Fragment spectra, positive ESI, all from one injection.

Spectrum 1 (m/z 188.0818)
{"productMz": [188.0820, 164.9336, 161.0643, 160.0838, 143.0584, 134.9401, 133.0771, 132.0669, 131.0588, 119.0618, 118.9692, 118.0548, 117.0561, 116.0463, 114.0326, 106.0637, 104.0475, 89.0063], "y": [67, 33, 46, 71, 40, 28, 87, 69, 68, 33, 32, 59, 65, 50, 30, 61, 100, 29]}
Neutral losses: CH3NO to 143.0584. [M+H]+ of C10H9N3O; best candidate, uncertain: Amrinone, Nc1cc(-c2ccncc2)cnc1O. RT = 0.7 min

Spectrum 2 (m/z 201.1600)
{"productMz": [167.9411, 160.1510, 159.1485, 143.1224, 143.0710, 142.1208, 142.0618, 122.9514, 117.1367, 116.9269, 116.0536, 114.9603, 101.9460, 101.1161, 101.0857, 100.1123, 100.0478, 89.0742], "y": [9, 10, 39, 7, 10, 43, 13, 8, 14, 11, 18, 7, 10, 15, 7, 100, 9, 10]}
Neutral losses: C2H2O to 159.1485. Tentatively N,n'-diacetyl-1,6-diaminohexane, CC(=O)NCCCCCCNC(C)=O or a related isomer (C10H20N2O2, [M+H]+). Likely class: Carboxylic acids and derivatives. Estimated probability 0.60. RT = 2.9 min.
Possible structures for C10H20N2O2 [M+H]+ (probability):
N,n'-diacetyl-1,6-diaminohexane, CC(=O)NCCCCCCNC(C)=O, p=0.39
something else, p=0.61

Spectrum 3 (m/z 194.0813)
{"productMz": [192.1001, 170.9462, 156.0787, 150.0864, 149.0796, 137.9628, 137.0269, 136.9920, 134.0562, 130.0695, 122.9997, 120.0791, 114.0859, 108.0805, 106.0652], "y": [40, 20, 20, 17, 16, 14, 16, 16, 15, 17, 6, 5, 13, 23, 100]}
Neutral losses: C3H2O3 to 108.0805. Likely formula C10H11NO3 ([M+H]+, ion C10H12NO3+). RT = 2.9 min

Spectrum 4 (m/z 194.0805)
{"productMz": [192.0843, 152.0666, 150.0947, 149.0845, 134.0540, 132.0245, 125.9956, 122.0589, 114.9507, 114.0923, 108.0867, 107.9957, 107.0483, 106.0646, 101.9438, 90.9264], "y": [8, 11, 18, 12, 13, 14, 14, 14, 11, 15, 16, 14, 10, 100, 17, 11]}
[M+H]+ of C10H11NO3; best candidate, uncertain: actarit, CC(=O)Nc1ccc(CC(=O)O)cc1. RT = 3.0 min

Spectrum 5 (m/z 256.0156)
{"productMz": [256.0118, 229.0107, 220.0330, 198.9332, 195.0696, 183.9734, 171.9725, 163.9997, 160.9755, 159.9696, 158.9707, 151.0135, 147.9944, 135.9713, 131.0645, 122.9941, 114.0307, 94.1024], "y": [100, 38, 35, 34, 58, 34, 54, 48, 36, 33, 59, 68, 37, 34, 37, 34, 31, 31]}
Tentative composition C9H8Cl2N5+. Some main peaks are unassigned, so the spectrum may be mixed. RT = 3.1 min

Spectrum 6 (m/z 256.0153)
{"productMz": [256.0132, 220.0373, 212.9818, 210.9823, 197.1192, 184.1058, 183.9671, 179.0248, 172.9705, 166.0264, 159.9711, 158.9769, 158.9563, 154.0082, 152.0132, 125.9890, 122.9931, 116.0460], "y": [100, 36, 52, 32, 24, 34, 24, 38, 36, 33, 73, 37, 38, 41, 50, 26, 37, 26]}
Neutral losses: HCl to 220.0373. [M+H]+ of C9H7Cl2N5; best candidate, uncertain: lamotrigine, Nc1nnc(-c2cccc(Cl)c2Cl)c(N)n1. Some main peaks are unassigned, so the spectrum may be mixed. RT = 3.2 min

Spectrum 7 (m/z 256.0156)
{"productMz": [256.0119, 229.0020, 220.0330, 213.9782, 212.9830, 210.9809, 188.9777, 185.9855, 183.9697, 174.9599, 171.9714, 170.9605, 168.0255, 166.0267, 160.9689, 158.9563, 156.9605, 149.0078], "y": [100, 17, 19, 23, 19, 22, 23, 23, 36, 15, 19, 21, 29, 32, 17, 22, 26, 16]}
Neutral losses: HCN to 229.0020. [M+H]+ of C9H7Cl2N5; best candidate, uncertain: lamotrigine, Nc1nnc(-c2cccc(Cl)c2Cl)c(N)n1. RT = 3.2 min

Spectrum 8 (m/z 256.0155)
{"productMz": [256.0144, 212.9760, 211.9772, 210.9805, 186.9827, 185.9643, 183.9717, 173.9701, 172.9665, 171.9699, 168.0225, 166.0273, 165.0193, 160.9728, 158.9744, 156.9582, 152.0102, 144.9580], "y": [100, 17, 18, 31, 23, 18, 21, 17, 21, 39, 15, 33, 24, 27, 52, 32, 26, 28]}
Best structure, with high confidence: lamotrigine, Nc1nnc(-c2cccc(Cl)c2Cl)c(N)n1 (C9H7Cl2N5, [M+H]+). RT = 3.2 min

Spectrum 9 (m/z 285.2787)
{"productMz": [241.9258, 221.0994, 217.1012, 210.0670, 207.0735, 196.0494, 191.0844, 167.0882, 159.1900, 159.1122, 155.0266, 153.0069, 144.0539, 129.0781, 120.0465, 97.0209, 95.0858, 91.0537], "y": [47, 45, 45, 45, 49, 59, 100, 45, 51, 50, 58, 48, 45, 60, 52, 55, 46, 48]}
Tentative composition C18H37O2+. This scan alone may not settle the call. Some main peaks are unassigned, so the spectrum may be mixed. RT = 3.4 min

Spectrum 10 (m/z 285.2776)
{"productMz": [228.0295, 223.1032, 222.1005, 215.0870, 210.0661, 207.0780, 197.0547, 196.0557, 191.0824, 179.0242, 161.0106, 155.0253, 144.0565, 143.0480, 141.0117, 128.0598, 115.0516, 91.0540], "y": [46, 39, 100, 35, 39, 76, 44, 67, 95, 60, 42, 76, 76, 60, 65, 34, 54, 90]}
Tentative composition C18H37O2+. This scan alone may not settle the call. Some main peaks are unassigned, so the spectrum may be mixed. RT = 3.4 min

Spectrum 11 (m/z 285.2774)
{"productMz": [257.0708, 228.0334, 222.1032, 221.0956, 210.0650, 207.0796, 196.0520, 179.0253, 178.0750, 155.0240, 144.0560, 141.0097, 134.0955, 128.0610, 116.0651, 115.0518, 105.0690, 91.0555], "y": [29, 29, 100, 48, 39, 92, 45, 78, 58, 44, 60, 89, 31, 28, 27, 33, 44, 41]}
Tentative composition C18H37O2+. This scan alone may not settle the call. Some main peaks are unassigned, so the spectrum may be mixed. RT = 3.5 min

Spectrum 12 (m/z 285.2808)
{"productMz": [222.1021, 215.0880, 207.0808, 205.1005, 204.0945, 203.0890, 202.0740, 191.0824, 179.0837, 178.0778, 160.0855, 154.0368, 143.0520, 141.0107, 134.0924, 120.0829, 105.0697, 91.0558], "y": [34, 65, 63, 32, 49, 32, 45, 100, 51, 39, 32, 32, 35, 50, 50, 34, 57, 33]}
Tentative composition C18H37O2+. This scan alone may not settle the call. Some main peaks are unassigned, so the spectrum may be mixed. RT = 3.5 min

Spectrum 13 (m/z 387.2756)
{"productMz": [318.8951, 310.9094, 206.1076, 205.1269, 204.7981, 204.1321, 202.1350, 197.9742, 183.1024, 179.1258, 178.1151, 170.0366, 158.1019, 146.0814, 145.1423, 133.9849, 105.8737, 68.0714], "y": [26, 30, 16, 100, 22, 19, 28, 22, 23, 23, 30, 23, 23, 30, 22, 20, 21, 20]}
Tentative composition C20H36N4NaO2+. This scan alone may not settle the call. Some main peaks are unassigned, so the spectrum may be mixed. RT = 3.6 min

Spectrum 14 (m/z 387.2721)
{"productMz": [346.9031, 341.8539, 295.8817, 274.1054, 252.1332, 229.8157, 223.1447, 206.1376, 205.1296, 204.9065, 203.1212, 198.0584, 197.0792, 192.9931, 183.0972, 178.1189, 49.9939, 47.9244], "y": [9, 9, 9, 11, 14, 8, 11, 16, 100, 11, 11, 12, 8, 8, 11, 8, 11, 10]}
Tentative composition C20H36N4NaO2+. This scan alone may not settle the call. Estimated probability 0.89. RT = 3.6 min

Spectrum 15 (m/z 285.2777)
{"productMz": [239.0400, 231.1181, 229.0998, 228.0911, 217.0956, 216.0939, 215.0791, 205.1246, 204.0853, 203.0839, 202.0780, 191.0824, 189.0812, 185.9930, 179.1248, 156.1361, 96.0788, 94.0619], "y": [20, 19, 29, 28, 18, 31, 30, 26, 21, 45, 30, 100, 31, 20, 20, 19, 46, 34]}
Tentative composition C18H37O2+. This scan alone may not settle the call. Some main peaks are unassigned, so the spectrum may be mixed. RT = 3.7 min

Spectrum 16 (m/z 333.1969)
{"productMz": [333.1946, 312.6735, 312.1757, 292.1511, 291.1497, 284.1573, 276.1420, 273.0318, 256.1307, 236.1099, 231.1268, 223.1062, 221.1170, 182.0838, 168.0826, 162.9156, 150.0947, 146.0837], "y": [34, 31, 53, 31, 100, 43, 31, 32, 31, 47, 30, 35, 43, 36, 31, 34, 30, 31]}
Neutral losses: C3H6 to 291.1497. Tentative composition C22H25N2O+. This ion alone may not settle the call. Some main peaks are unassigned, so the spectrum may be mixed. RT = 3.8 min

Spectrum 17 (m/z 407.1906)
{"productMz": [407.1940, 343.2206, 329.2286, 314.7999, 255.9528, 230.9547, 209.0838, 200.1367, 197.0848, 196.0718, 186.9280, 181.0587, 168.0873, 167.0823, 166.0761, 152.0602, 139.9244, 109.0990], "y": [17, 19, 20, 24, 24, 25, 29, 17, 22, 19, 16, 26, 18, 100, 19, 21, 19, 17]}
The ion is C25H28ClN2O+. Some main peaks are unassigned, so the spectrum may be mixed. RT = 4.0 min

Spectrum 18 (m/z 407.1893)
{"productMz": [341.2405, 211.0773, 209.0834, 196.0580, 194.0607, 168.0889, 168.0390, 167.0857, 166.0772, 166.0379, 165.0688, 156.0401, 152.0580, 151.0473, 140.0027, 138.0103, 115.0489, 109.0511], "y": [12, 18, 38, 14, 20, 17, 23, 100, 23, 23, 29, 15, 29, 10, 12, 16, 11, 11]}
[M+H]+ of C25H27ClN2O, probably OC(CN1CCN(c2cccc(Cl)c2)CC1)C(c1ccccc1)c1ccccc1. Likely class: Benzene and substituted derivatives. Estimated probability 0.74. RT = 4.1 min.
Possible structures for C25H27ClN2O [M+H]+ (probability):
OC(CN1CCN(c2cccc(Cl)c2)CC1)C(c1ccccc1)c1ccccc1, p=0.74
something else, p=0.26

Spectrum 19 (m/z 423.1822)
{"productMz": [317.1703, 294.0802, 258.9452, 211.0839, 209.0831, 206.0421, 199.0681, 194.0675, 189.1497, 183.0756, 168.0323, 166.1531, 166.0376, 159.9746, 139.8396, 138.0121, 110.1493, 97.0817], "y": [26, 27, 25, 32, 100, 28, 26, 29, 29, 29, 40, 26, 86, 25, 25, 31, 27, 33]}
The ion is C25H28ClN2O2+. This scan alone may not settle the call. Some main peaks are unassigned, so the spectrum may be mixed. RT = 4.3 min

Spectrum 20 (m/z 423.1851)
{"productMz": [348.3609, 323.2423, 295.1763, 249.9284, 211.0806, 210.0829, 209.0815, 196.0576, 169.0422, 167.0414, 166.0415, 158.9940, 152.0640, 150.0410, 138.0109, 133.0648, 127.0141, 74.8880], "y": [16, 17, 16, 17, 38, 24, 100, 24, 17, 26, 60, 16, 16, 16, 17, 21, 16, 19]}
The ion is C25H28ClN2O2+. This scan alone may not settle the call. Some main peaks are unassigned, so the spectrum may be mixed. RT = 4.3 min

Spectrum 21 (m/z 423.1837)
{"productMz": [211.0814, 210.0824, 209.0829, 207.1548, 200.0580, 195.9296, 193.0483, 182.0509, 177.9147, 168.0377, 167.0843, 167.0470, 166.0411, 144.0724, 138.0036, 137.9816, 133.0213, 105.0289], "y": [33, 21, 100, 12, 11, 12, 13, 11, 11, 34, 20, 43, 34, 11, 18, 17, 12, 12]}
Likely formula C25H27ClN2O2 ([M+H]+, ion C25H28ClN2O2+). Estimated probability 0.80. RT = 4.4 min.
Possible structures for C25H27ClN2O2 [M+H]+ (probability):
Oc1ccccc1C(c1ccccc1)C(O)CN1CCN(c2cccc(Cl)c2)CC1 (in silico), p=0.09
[O-][N+]1(CC(O)C(c2ccccc2)c2ccccc2)CCN(c2cccc(Cl)c2)CC1 (in silico), p=0.05
OC(CN1CCN(c2ccc(Cl)cc2)CC1)C(O)(c1ccccc1)c1ccccc1, p=0.04
OC(CN1CCN(c2cccc(Cl)c2)CC1)C(O)(c1ccccc1)c1ccccc1 (in silico), p=0.04
something else, p=0.78

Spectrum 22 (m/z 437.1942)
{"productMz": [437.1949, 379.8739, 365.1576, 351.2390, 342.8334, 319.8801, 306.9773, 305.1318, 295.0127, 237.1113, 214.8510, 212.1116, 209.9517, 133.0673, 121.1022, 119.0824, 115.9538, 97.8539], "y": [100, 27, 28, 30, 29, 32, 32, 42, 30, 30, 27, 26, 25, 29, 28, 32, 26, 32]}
The ion is C24H30NaO6+. This ion alone may not settle the call. Some main peaks are unassigned, so the spectrum may be mixed. RT = 5.2 min

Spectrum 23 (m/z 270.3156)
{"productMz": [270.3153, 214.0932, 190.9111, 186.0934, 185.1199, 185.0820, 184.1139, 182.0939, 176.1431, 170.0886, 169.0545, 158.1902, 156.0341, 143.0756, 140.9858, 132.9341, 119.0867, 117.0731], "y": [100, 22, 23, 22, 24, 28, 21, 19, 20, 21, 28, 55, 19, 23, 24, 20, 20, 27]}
Tentative composition C18H40N+. Some main peaks are unassigned, so the spectrum may be mixed. RT = 5.3 min

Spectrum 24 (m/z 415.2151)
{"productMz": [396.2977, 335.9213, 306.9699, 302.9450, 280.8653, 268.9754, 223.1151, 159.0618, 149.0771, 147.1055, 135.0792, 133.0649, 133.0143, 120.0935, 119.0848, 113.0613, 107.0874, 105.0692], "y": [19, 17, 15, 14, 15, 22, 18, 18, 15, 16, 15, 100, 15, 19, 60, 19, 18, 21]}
Tentative composition C24H31O6+. This scan alone may not settle the call. Some main peaks are unassigned, so the spectrum may be mixed. RT = 5.3 min

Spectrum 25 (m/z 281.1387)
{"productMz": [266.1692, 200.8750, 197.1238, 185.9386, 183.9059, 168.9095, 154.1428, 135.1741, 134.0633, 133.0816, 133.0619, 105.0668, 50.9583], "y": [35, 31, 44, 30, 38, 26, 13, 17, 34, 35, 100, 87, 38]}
Tentative composition C15H21O5+. Some main peaks are unassigned, so the spectrum may be mixed. RT = 5.5 min

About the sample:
Mass spectrometer: maXis
Preparation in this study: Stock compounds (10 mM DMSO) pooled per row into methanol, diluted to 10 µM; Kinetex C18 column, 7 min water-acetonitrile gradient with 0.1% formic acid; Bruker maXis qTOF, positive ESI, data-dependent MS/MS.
Extract: methanol
Dose: 10 µM
Run type: standard
Data set: NIH Pharmacologically Active Library
